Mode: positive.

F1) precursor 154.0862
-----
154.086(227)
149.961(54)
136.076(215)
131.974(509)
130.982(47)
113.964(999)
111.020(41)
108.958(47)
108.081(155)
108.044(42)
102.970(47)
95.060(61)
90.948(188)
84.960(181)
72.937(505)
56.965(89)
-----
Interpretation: Composition C8H12NO2+; not identified further. This scan alone may not settle the call. Much of the strong signal is not assigned to this ion. It comes off at 0.4 min.

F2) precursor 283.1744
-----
283.175(53) "C12H27O7+ precursor"
250.964(101)
247.242(55)
239.148(64) "C10H23O6+"
236.949(53)
177.112(55) "C8H17O4+"
149.133(50) "C11H17+"
135.117(55) "C10H15+"
133.086(423) "C6H13O3+"
121.101(57) "C9H13+"
107.085(47) "C8H11+"
97.101(63) "C7H13+"
95.086(60) "C7H11+"
89.060(999) "C4H9O2+"
85.101(50) "C6H13+"
84.960(45)
83.086(75) "C6H11+"
81.070(71) "C6H9+"
71.086(78) "C5H11+"
69.070(90) "C5H9+"
57.070(91) "C4H9+"
-----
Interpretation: [M+H]+ of C12H26O7; a weak lead is Hexaethylene glycol, OCCOCCOCCOCCOCCOCCO or something close to it. It comes off at 0.4 min.
Chance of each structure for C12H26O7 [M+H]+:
  Hexaethylene glycol, OCCOCCOCCOCCOCCOCCO: 29%
  none of these: 71%

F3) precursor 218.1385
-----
218.139(215) "C10H20NO4+ precursor"
201.131(59)
200.947(103)
200.128(866) "C10H18NO3+"
195.960(151)
191.941(105)
191.024(46)
183.121(62)
182.118(999) "C10H16NO2+"
173.012(47)
172.955(48)
168.102(137) "C9H14NO2+"
84.960(160)
56.965(41)
-----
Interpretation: Tentative composition C10H20NO4+. It comes off at 0.4 min.

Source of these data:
Instrument: Q Exactive
Study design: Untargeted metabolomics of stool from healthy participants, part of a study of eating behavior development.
This injection: method: C18 RP-UHPLC, Q Exactive, positive mode; run type: standard
Project: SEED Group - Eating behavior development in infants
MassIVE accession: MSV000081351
